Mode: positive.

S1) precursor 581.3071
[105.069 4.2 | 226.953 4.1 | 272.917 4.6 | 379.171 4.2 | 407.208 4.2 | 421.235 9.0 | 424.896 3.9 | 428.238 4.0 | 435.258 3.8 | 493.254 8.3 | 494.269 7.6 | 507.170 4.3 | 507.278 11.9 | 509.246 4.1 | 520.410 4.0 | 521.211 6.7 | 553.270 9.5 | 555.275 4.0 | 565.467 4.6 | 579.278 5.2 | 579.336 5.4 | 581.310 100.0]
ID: Ion formula probably C35H41N4O4+. This scan alone may not settle the call. Confidence 0.73. Observed at 7.2 min.
Peak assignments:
581.310 = C35H41N4O4+ precursor
509.246 = C32H33N2O4+ (loss of C3H8N2)
507.278 = C32H35N4O2+ (loss of C3H6O2)
494.269 = C33H36NO3+ (loss of C2H5N3O)
435.258 = C29H31N4+
379.171 = C27H23O2+
105.069 = C8H9+

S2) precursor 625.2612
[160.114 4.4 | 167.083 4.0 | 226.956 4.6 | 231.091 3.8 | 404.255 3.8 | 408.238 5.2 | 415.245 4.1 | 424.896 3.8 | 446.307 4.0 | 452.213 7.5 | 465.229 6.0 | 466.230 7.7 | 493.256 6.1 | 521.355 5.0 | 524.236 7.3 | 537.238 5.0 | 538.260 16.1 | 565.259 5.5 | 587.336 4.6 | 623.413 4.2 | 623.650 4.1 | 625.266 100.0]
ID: Ion formula probably C35H37N4O7+. This scan alone may not settle the call. Observed at 8.1 min.

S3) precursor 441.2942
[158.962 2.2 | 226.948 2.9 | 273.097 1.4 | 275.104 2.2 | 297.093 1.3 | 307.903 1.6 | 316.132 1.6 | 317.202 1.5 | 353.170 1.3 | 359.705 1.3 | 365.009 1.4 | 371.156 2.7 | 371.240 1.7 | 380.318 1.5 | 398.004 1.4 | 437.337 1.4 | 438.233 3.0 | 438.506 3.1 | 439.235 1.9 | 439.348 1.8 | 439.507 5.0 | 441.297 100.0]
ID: Ion formula probably C26H42NaO4+. This scan alone may not settle the call. Observed at 10.5 min.

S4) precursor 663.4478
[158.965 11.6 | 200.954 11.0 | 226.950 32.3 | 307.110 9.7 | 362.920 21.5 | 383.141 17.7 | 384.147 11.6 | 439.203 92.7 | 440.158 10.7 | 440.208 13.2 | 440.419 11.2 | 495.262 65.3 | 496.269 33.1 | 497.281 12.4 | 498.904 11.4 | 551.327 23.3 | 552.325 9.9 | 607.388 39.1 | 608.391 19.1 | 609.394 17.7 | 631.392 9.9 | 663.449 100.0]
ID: Ion formula probably C42H64O4P+. Confidence 0.83. Observed at 11.8 min.
Peak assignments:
663.449 = C42H64O4P+ precursor
607.388 = C38H56O4P+ (loss of C4H8)
551.327 = C34H48O4P+
497.281 = C30H42O4P+
495.262 = C30H40O4P+
439.203 = C26H32O4P+
383.141 = C22H24O4P+
Structure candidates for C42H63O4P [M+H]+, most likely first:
22% Tris(2,4-di-tert-butylphenyl)phosphate, CC(C)(C)c1ccc(OP(=O)(Oc2ccc(C(C)(C)C)cc2C(C)(C)C)Oc2ccc(C(C)(C)C)cc2C(C)(C)C)c(C(C)(C)C)c1
3% tris(2,6-ditert-butylphenyl) phosphate, CC(C)(C)c1cccc(C(C)(C)C)c1OP(=O)(Oc1c(C(C)(C)C)cccc1C(C)(C)C)Oc1c(C(C)(C)C)cccc1C(C)(C)C
75% not listed

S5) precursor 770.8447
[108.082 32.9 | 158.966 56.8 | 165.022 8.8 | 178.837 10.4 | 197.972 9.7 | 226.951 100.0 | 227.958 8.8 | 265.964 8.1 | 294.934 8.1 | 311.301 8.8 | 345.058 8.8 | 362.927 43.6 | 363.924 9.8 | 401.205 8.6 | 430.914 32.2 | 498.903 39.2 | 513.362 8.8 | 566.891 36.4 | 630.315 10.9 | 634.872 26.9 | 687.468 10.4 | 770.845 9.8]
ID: Probably not a sample metabolite as such: salt cluster ion, C11H7O18F6Na10+. This scan alone may not settle the call. Confidence 0.53. Observed at 12.0 min.

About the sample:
Organism or sample type: Cyanobacteria
Mass spectrometer: maXis
Preparation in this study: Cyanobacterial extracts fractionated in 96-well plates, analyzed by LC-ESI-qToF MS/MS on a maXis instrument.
Method: LC-ESI-qToF MS/MS, maXis
Data set: Cyanobacteria
